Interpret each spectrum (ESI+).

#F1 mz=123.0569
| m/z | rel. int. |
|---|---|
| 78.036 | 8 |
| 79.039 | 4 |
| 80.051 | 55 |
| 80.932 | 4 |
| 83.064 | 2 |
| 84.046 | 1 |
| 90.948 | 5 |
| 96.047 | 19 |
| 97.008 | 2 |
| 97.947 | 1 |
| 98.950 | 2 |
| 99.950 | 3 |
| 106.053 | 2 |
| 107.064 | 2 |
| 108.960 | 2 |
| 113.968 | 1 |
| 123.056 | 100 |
Mass differences fit HNCO to 80.051, CH3NO to 78.036. No confident formula. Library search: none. Eluted at 6.3 min.

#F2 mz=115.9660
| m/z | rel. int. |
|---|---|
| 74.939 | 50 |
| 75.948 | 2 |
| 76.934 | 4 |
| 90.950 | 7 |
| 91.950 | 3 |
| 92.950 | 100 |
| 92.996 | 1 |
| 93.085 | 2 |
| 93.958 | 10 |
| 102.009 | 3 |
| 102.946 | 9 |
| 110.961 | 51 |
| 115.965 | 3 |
Likely inorganic or metal-containing ion. Estimated probability 0.80. Eluted at 6.4 min.

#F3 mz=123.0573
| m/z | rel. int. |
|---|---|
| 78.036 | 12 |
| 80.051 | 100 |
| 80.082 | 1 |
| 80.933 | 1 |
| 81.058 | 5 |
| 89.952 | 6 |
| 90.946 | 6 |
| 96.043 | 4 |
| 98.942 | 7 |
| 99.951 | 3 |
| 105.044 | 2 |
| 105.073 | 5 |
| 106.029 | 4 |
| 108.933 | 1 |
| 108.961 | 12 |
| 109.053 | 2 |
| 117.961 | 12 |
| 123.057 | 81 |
Mass differences fit HNCO to 80.051, CH3NO to 78.036. No confident formula. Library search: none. Eluted at 6.4 min.

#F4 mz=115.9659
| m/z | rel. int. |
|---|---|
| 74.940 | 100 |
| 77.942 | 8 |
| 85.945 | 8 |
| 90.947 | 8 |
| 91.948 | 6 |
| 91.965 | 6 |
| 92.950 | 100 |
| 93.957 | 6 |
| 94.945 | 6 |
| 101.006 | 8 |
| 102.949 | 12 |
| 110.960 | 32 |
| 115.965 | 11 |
Likely inorganic or metal-containing ion. Estimated probability 0.80. Eluted at 6.4 min.

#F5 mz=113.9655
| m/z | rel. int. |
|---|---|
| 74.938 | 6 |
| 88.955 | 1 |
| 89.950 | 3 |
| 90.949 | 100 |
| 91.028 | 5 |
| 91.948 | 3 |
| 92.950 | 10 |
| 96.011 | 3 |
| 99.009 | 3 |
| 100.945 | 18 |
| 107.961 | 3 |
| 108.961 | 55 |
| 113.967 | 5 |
Probably not a sample metabolite as such: iron adduct ion, FeC2H4NO+. Estimated probability 0.96. Eluted at 6.4 min.

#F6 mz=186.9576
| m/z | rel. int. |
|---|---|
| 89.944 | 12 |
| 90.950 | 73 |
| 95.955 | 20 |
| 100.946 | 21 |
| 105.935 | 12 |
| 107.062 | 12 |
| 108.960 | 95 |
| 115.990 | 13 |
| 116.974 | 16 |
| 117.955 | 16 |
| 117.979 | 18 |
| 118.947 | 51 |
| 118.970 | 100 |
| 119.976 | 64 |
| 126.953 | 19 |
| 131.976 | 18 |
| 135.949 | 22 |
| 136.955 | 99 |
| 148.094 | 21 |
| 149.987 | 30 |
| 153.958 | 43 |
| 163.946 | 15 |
Likely inorganic or metal-containing ion. This scan alone may not settle the call. Estimated probability 0.78. Eluted at 6.4 min.

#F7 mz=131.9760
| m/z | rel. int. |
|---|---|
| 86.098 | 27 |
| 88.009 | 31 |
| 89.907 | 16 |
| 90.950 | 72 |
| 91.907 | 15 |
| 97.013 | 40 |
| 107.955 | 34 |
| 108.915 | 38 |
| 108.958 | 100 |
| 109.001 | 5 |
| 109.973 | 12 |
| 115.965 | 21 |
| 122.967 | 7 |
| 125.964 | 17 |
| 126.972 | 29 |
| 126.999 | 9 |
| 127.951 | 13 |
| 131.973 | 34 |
Likely inorganic or metal-containing ion. This scan alone may not settle the call. Estimated probability 0.78. Eluted at 6.4 min.

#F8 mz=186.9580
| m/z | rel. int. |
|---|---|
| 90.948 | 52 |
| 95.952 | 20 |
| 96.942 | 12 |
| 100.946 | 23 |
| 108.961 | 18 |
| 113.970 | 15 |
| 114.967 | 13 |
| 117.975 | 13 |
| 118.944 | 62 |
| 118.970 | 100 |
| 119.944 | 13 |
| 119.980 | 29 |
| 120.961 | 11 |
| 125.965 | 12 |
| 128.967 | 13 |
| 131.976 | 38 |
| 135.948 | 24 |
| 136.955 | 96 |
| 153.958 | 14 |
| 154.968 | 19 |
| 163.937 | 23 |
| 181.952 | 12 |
Likely inorganic or metal-containing ion. This scan alone may not settle the call. Estimated probability 0.78. Eluted at 6.5 min.

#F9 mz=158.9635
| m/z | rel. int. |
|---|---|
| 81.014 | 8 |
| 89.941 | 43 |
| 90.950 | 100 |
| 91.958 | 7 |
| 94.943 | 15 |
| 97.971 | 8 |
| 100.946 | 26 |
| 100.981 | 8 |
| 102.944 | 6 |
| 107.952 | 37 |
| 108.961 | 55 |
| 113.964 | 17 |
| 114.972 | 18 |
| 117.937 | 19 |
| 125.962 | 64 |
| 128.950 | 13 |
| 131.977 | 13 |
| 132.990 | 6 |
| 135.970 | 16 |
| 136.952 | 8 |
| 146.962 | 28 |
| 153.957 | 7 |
Likely inorganic or metal-containing ion. Estimated probability 0.80. Eluted at 6.5 min.

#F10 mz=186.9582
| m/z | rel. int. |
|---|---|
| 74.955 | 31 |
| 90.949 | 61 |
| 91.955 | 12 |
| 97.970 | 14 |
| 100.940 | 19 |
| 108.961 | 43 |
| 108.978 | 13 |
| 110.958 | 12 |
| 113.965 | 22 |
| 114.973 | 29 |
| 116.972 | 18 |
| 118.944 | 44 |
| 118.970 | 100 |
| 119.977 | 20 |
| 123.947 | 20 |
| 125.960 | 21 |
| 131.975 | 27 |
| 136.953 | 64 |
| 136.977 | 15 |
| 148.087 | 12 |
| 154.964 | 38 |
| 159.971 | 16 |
Likely inorganic or metal-containing ion. This scan alone may not settle the call. Estimated probability 0.78. Eluted at 6.5 min.

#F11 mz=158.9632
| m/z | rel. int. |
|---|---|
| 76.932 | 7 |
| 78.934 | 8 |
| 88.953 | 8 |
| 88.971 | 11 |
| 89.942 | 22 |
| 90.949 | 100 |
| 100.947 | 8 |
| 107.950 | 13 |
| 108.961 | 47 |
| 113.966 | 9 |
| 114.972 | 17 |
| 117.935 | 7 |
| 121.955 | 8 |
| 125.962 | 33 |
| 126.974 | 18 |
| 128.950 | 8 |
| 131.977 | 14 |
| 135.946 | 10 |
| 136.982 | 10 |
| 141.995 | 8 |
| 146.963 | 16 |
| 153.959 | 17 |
Likely inorganic or metal-containing ion. Estimated probability 0.80. Eluted at 6.5 min.

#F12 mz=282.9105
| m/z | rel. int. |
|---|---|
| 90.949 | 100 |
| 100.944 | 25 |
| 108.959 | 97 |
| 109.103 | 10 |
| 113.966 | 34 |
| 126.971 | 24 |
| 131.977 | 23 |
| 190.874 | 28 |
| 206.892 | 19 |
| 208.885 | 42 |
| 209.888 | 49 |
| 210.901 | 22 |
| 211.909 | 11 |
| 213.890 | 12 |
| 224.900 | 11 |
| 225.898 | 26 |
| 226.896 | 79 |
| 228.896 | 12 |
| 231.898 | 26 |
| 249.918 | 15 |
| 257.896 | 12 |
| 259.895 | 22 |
No confident formula. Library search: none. Eluted at 6.5 min.

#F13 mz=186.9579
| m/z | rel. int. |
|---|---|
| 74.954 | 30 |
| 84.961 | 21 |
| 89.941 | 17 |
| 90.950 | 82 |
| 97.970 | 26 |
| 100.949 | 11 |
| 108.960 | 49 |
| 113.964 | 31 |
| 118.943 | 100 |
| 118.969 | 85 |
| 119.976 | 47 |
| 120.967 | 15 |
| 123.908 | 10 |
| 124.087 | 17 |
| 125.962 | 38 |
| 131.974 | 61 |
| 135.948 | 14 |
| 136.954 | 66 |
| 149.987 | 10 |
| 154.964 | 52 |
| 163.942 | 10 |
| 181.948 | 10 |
Likely inorganic or metal-containing ion. This scan alone may not settle the call. Estimated probability 0.78. Eluted at 6.5 min.

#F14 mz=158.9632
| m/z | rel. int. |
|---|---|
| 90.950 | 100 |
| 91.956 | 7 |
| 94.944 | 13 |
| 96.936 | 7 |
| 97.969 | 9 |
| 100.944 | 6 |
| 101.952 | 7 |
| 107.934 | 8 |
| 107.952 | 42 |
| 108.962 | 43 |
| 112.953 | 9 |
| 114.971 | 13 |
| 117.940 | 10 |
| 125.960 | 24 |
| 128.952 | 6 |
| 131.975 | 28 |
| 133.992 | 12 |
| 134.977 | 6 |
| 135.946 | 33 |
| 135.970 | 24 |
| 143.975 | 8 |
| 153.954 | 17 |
Likely inorganic or metal-containing ion. Estimated probability 0.80. Eluted at 6.5 min.

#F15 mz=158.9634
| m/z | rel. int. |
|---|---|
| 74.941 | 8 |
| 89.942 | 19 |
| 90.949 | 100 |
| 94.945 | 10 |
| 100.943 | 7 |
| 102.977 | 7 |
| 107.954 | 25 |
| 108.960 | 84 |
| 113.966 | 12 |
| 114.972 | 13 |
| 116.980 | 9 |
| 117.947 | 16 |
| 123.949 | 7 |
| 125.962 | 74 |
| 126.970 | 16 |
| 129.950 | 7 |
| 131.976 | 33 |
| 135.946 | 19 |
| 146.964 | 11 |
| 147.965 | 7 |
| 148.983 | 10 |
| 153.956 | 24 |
Likely inorganic or metal-containing ion. Estimated probability 0.80. Eluted at 6.5 min.

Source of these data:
Organism or sample type: Mus musculus
Acquired on: maXis
Study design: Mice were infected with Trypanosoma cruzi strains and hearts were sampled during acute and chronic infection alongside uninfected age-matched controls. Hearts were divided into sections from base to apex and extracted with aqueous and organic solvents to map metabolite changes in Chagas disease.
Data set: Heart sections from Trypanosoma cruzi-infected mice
